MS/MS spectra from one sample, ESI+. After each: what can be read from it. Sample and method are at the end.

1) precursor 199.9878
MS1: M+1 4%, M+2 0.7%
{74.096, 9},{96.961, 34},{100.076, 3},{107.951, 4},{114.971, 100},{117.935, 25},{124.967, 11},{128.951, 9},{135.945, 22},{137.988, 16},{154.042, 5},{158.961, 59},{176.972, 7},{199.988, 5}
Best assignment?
Likely inorganic or metal-containing ion. Estimated probability 0.80. tR 7.8 min. CE 30.

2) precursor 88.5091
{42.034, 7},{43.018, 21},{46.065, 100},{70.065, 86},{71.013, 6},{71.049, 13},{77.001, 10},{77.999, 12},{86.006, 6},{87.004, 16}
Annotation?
Unknown. The spectrum may be mixed. tR 7.8 min. CE 30.

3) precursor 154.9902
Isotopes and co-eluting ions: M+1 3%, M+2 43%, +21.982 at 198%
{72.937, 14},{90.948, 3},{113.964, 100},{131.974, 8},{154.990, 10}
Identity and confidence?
Likely inorganic or metal-containing ion. Estimated probability 0.80. tR 7.8 min. CE 30.

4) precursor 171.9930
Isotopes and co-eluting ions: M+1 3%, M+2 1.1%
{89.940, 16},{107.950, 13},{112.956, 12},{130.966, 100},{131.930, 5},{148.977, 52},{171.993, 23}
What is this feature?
Likely inorganic or metal-containing ion. Estimated probability 0.80. tR 7.8 min. CE 30.

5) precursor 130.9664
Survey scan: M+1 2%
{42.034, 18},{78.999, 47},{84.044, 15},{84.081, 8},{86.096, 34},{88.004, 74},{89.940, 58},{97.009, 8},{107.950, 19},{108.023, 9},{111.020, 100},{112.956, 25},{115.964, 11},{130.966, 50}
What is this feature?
Mass differences fit H2O to 112.956. tR 7.8 min. CE 30.

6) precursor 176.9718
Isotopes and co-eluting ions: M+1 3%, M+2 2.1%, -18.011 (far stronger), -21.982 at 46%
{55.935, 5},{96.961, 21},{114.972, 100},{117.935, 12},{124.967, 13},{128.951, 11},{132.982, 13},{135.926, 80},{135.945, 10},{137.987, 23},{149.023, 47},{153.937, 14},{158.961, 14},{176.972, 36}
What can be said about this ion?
Likely inorganic or metal-containing ion. Estimated probability 0.80. tR 7.8 min. CE 30.

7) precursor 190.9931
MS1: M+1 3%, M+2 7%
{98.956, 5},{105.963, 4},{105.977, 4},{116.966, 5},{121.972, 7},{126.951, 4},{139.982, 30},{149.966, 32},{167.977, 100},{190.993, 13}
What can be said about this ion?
Likely inorganic or metal-containing ion. Estimated probability 0.80. tR 7.8 min. CE 30.

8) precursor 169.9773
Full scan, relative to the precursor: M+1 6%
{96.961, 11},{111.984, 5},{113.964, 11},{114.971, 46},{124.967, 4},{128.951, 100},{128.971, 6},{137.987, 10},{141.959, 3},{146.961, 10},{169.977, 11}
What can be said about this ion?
Likely inorganic or metal-containing ion. Estimated probability 0.80. tR 7.8 min. CE 30.

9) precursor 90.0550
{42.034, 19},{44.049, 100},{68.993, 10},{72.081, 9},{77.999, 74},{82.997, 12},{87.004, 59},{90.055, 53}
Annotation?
Ion C3H8NO2+, likely [M+H]+ of C3H7NO2; structure open. The spectrum may be mixed. tR 7.8 min. CE 30.

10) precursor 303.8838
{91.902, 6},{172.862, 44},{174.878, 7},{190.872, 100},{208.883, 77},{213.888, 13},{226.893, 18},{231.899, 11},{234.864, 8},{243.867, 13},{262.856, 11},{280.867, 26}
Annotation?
Likely inorganic or metal-containing ion. Estimated probability 0.80. tR 7.8 min. CE 30.

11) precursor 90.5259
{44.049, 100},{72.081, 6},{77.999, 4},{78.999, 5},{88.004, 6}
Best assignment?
No confident match or formula. The spectrum may be mixed. tR 7.8 min. CE 30.

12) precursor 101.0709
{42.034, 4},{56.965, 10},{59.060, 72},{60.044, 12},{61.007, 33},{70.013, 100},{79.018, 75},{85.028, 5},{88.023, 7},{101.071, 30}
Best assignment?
Mass differences fit C2H2O to 59.060. Low-mass fragments fit 60.044 C2H6NO+, 59.060 C2H7N2+. The spectrum may be mixed. tR 7.8 min. CE 30.

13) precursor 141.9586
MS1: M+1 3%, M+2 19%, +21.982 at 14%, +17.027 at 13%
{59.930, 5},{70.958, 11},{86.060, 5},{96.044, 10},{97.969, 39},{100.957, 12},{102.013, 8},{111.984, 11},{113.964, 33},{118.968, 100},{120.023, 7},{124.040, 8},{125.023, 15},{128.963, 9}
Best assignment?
Likely inorganic or metal-containing ion. Estimated probability 0.80. tR 7.8 min. CE 30.

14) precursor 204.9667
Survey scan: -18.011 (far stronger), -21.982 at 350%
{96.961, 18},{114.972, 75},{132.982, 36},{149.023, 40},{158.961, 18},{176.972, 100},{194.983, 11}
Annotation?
Likely inorganic or metal-containing ion. Estimated probability 0.80. tR 7.8 min. CE 30.

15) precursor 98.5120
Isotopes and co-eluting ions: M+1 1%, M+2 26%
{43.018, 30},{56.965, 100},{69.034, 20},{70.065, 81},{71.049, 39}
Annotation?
Unassigned. tR 7.8 min. CE 30.

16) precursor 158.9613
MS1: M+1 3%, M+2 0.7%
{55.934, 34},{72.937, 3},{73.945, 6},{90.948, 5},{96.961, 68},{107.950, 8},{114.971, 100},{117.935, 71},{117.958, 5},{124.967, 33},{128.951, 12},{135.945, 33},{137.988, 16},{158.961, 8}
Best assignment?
Likely inorganic or metal-containing ion. Estimated probability 0.80. tR 7.8 min. CE 30.

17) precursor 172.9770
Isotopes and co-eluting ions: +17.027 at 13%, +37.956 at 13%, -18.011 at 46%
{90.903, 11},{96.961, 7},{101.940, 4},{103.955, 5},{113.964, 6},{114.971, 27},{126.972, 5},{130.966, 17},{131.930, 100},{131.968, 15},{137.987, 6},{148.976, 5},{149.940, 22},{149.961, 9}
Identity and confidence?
Likely inorganic or metal-containing ion. Estimated probability 0.80. tR 7.8 min. CE 30.

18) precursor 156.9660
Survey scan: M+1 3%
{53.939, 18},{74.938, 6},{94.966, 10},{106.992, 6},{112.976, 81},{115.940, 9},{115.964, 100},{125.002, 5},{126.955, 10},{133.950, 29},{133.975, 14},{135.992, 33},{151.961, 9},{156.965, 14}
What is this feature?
Likely inorganic or metal-containing ion. Estimated probability 0.80. tR 7.8 min. CE 30.

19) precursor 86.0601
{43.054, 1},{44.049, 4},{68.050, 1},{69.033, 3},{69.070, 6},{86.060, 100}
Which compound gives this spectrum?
Ion C4H8NO+, likely [M+H]+ of C4H7NO; structure open. Estimated probability 0.77. The spectrum may be mixed. tR 7.8 min. CE 30.
Assigned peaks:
86.060 = precursor
69.033 = C4H5O+ (NH3 lost)
68.050 = C4H6N+ (H2O lost)
44.049 = C2H6N+ (C2H2O lost)
43.054 = C3H7+ (HNCO lost)

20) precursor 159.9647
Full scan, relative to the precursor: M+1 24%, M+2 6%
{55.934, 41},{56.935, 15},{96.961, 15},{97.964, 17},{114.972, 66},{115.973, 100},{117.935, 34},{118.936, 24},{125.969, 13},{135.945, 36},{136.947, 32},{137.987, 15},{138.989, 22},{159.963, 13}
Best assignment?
Likely inorganic or metal-containing ion. Estimated probability 0.80. tR 7.8 min. CE 30.

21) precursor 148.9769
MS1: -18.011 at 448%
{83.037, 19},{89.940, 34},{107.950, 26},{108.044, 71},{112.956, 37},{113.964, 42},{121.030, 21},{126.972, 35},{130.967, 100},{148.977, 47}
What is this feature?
Likely inorganic or metal-containing ion. Estimated probability 0.80. tR 7.8 min. CE 30.

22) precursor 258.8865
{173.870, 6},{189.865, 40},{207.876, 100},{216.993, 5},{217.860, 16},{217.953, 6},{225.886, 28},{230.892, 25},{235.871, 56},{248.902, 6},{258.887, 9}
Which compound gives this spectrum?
Likely inorganic or metal-containing ion. Estimated probability 0.80. tR 7.8 min. CE 30.

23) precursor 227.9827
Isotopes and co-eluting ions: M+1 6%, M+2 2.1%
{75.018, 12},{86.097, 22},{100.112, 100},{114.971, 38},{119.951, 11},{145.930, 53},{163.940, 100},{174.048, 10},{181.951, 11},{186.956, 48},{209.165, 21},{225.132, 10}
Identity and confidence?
Not annotated. tR 7.8 min. CE 30.

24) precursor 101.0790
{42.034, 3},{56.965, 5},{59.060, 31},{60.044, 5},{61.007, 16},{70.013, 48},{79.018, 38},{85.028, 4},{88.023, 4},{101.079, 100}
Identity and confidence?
Tentative composition C5H10NO+. What was isolated is the M+1 isotope of that ion. The spectrum may be mixed. tR 7.8 min. CE 30.

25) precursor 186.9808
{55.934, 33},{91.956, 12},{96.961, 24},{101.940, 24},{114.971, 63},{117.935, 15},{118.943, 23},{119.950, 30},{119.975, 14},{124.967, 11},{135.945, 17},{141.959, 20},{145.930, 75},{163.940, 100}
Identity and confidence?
Likely inorganic or metal-containing ion. Estimated probability 0.80. The spectrum may be mixed. tR 7.8 min. CE 30.

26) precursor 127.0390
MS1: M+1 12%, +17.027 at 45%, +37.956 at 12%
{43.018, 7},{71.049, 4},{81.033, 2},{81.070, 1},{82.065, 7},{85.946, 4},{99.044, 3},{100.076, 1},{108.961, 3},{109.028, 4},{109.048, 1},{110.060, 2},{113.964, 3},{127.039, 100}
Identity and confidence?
The ion is C6H7O3+. tR 7.8 min. CE 30.

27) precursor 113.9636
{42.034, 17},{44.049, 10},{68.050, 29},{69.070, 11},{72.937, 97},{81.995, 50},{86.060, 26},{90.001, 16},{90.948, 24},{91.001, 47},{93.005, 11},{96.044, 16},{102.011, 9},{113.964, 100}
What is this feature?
Not annotated. The spectrum may be mixed. tR 7.8 min. CE 30.

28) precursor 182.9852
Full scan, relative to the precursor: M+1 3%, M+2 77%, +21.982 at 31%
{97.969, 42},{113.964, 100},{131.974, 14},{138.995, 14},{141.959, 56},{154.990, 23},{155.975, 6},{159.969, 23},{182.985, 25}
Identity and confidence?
Likely inorganic or metal-containing ion. Estimated probability 0.80. tR 7.8 min. CE 30.

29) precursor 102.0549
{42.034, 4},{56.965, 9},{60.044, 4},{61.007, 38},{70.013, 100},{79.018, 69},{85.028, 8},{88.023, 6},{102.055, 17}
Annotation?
The ion is C4H8NO2+. Some main peaks are unassigned, so the spectrum may be mixed. The spectrum may be mixed. tR 7.8 min. CE 30.

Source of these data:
Source: Lacticaseibacillus casei
Mass spectrometer: Thermo Orbitrap Exploris 120
Genotype: wild type
Dose: 1.5 mM
Time: 2 hours
Medium: MRS
Material: bacterial cells
Treatment: hydrogen peroxide oxidative stress
Method: positive ion mode, reversed phase
Project: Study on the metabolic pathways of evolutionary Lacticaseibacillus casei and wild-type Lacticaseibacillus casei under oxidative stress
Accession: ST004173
